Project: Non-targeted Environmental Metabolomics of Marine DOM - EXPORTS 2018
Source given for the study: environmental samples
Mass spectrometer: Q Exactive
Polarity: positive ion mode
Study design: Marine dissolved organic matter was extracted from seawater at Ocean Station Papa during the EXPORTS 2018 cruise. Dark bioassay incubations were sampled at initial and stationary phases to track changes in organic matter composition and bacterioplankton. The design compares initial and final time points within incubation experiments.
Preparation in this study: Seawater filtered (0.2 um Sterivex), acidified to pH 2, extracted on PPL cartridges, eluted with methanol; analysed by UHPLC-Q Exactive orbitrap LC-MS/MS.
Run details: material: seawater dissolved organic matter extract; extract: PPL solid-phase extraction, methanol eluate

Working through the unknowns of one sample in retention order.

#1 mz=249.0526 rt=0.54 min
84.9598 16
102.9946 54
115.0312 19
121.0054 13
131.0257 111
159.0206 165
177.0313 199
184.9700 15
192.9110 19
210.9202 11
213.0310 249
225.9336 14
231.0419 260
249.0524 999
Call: Reads as calcium adduct ion (CaC7H15NO6+).

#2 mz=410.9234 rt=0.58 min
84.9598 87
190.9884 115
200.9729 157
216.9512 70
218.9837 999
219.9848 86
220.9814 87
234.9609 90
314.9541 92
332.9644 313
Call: Likely inorganic or metal-containing ion.

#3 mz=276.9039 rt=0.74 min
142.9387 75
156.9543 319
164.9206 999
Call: Likely inorganic or metal-containing ion.

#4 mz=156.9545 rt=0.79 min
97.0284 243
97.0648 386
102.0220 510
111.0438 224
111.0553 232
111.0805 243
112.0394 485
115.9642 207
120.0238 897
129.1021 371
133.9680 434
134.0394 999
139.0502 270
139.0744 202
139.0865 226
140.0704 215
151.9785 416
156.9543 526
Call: Unassigned.

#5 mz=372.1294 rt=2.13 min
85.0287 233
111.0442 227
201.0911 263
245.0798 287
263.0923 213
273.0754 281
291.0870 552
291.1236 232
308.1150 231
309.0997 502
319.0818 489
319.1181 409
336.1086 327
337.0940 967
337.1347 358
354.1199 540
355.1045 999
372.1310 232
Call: The ion is C16H22NO9+.

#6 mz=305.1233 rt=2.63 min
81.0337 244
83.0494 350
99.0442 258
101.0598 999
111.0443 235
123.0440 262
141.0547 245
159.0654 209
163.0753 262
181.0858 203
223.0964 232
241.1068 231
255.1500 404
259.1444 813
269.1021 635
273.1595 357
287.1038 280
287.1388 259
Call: Best ion formula, uncertain: C13H21O8+.
Structure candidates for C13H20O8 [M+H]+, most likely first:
O=C(O)CCC1OCC2(CO1)COC(CCC(=O)O)OC2: 0.20
not listed: 0.80
Peaks:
269.1021 C13H17O6+ (loss of 2 H2O)
241.1068 C12H17O5+ (loss of CH2O2 + H2O)
223.0964 C12H15O4+ (loss of CH6O4)
181.0858 C10H13O3+ (loss of C3H8O5)
163.0753 C10H11O2+ (loss of C3H10O6)
159.0654 C7H11O4+ (loss of C6H10O4)
141.0547 C7H9O3+ (loss of C6H12O5)
123.0440 C7H7O2+ (loss of C6H14O6)
111.0443 C6H7O2+ (loss of C7H14O6)
101.0598 C5H9O2+
99.0442 C5H7O2+
83.0494 C5H7O+
81.0337 C5H5O+

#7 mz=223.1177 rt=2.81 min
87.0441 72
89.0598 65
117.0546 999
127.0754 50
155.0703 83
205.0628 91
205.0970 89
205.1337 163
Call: Tentative formulas, best first: C9H19O6+ 0.39. By mass alone: 117.0546 C5H9O3+, 89.0598 C4H9O2+, 87.0441 C4H7O2+.

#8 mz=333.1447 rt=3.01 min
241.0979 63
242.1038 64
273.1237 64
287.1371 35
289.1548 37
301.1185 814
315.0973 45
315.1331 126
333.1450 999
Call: C17H21N2O5+; most likely C17H20N2O5 as [M+H]+. No structure assigned.
Peaks:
333.1450 C17H21N2O5+ precursor
315.1331 C17H19N2O4+ (loss of H2O)
301.1185 C16H17N2O4+ (loss of CH4O)
289.1548 C16H21N2O3+ (loss of CO2)
273.1237 C15H17N2O3+ (loss of C2H4O2)
241.0979 C14H13N2O2+ (loss of C3H8O3)

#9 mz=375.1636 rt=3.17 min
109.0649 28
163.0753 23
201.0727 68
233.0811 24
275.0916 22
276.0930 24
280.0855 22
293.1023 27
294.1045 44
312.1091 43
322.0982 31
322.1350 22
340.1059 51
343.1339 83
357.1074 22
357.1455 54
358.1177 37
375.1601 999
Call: By mass alone: 109.0649 C7H9O+.

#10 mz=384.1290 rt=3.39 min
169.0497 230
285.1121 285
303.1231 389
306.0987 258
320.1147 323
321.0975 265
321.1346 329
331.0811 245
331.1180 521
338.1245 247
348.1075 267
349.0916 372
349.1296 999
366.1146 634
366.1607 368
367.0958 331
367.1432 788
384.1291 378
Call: Best ion formula, uncertain: C17H22NO9+.

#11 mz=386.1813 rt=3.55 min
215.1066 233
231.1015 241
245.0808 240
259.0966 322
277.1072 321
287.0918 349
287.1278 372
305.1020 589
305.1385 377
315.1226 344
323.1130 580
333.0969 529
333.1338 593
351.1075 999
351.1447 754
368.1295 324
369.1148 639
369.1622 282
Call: C18H28NO8+; most likely C18H24O8 as [M+NH4]+. No structure assigned.
Peaks:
351.1447 C18H23O7+ (loss of H2O + NH3)
333.1338 C18H21O6+ (loss of 2 H2O + NH3)
323.1130 C16H19O7+ (loss of C2H9NO)
315.1226 C18H19O5+ (loss of H9NO3)
305.1385 C17H21O5+ (loss of CH7NO3)
305.1020 C16H17O6+ (loss of C2H11NO2)
287.1278 C17H19O4+ (loss of CH9NO4)
287.0918 C16H15O5+ (loss of C2H13NO3)
277.1072 C15H17O5+ (loss of C3H11NO3)
259.0966 C15H15O4+ (loss of C3H13NO4)

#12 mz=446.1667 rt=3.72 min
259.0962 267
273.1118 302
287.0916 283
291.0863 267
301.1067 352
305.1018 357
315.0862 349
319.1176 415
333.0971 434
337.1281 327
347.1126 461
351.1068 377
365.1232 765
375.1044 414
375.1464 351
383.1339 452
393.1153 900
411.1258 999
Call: Best ion formula, uncertain: C19H28NO11+.
Peaks:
383.1339 C18H23O9+ (loss of CH5NO2)
365.1232 C18H21O8+ (loss of CH7NO3)
351.1068 C17H19O8+ (loss of C2H9NO3)
347.1126 C18H19O7+ (loss of CH9NO4)
337.1281 C17H21O7+ (loss of C2H7NO4)
333.0971 C17H17O7+ (loss of C2H11NO4)
319.1176 C17H19O6+ (loss of C2H9NO5)
315.0862 C17H15O6+ (loss of C2H13NO5)
305.1018 C16H17O6+ (loss of C3H11NO5)
301.1067 C17H17O5+ (loss of C2H11NO6)
287.0916 C16H15O5+ (loss of C3H13NO6)
273.1118 C16H17O4+ (loss of C3H11NO7)

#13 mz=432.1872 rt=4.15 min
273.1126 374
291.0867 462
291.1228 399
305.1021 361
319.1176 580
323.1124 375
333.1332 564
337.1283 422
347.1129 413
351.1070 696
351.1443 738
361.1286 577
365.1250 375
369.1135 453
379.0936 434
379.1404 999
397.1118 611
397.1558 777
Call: C19H30NO10+; most likely C19H26O10 as [M+NH4]+. No structure assigned.
Peaks:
361.1286 C19H21O7+ (loss of H9NO3)
351.1443 C18H23O7+ (loss of CH7NO3)
351.1070 C17H19O8+ (loss of C2H11NO2)
347.1129 C18H19O7+ (loss of CH11NO3)
337.1283 C17H21O7+ (loss of C2H9NO3)
333.1332 C18H21O6+ (loss of CH9NO4)
323.1124 C16H19O7+ (loss of C3H11NO3)
319.1176 C17H19O6+ (loss of C2H11NO4)
305.1021 C16H17O6+ (loss of C3H13NO4)
291.1228 C16H19O5+ (loss of C3H11NO5)
273.1126 C16H17O4+ (loss of C3H13NO6)

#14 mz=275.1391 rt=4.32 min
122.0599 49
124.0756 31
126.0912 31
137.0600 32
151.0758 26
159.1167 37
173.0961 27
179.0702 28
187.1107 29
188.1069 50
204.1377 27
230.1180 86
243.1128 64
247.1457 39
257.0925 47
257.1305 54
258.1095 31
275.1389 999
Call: C15H19N2O3+; most likely C15H18N2O3 as [M+H]+. No structure assigned.
Peaks:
275.1389 C15H19N2O3+ precursor
243.1128 C14H15N2O2+ (loss of CH4O)
230.1180 C14H16NO2+ (loss of CH3NO)
204.1377 C13H18NO+ (loss of C2HNO2)
188.1069 C12H14NO+ (loss of C3H5NO2)
179.0702 C10H11O3+ (loss of C5H8N2)
173.0961 C12H13O+ (loss of C3H6N2O2)
159.1167 C12H15+ (loss of C3H4N2O3)
151.0758 C9H11O2+ (loss of C6H8N2O)
137.0600 C8H9O2+ (loss of C7H10N2O)
126.0912 C7H12NO+ (loss of C8H7NO2)
124.0756 C7H10NO+ (loss of C8H9NO2)
122.0599 C7H8NO+ (loss of C8H11NO2)

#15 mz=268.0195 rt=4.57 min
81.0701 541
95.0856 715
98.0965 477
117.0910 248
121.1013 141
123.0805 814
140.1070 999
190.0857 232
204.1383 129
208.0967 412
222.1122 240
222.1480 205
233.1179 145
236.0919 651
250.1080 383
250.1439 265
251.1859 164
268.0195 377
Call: Not annotated.
